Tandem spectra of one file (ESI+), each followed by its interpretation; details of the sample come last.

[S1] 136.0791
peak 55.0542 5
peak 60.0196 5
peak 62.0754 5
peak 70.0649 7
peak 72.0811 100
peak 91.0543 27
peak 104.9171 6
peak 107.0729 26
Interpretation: Small ions: 72.0811 C4H10N+. It comes off at 16.4 min.

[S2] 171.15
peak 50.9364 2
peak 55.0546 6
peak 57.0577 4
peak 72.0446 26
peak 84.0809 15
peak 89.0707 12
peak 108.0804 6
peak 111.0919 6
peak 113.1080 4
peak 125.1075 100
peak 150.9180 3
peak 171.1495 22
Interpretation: Small ions: 125.1075 C7H13N2+, 111.0919 C6H11N2+, 89.0707 C3H9N2O+, 84.0809 C5H10N+, 72.0446 C3H6NO+, 55.0546 C4H7+. It comes off at 16.3 min.

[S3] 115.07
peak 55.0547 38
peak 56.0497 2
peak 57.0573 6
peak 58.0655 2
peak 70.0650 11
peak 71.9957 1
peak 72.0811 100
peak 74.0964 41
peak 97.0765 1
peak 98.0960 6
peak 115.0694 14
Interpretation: Unknown. It comes off at 16.3 min.

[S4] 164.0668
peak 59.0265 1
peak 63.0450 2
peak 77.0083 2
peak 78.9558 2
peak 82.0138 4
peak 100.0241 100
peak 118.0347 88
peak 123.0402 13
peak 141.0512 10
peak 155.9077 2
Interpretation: Probably not a sample metabolite as such: magnesium adduct ion, MgC6H10N3O+. It comes off at 16.4 min.

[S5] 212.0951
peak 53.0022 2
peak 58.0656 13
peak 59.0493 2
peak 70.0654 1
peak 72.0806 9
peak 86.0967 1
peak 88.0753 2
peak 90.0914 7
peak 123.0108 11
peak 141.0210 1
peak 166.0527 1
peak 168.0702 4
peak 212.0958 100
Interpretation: Small ions: 90.0914 C4H12NO+, 88.0753 C4H10NO+, 72.0806 C4H10N+, 70.0654 C4H8N+, 59.0493 C3H7O+, 58.0656 C3H8N+. It comes off at 16.3 min.

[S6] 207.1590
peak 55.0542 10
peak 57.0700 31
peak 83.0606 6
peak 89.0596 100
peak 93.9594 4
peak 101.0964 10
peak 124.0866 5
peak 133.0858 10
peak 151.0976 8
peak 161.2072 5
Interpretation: Small ions: 151.0976 C7H11N4+, 133.0858 C6H13O3+, 124.0866 C6H10N3+, 101.0964 C6H13O+, 89.0596 C4H9O2+, 83.0606 C4H7N2+, 57.0700 C4H9+. It comes off at 16.4 min.

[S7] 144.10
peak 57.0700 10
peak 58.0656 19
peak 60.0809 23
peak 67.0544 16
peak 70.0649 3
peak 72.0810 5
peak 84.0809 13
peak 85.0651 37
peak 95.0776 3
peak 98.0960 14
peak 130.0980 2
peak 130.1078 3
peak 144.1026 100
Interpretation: Small ions: 98.0960 C6H12N+, 72.0810 C4H10N+, 70.0649 C4H8N+, 60.0809 C3H10N+. It comes off at 16.4 min.

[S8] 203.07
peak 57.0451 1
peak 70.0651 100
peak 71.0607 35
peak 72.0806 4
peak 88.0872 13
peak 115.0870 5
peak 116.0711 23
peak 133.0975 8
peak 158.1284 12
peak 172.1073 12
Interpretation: Small ions: 88.0872 C3H10N3+, 71.0607 C3H7N2+, 70.0651 C4H8N+. It comes off at 16.4 min.

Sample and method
Species: Homo sapiens
Mass spectrometer: Q Exactive
Run details: extract: chloroform/methanol/water (1:3:1); method: pHILIC, Q Exactive, positive mode MS/MS; material: urine; clinical group: resistant hypertension patients; smoking: NonSmoker
Data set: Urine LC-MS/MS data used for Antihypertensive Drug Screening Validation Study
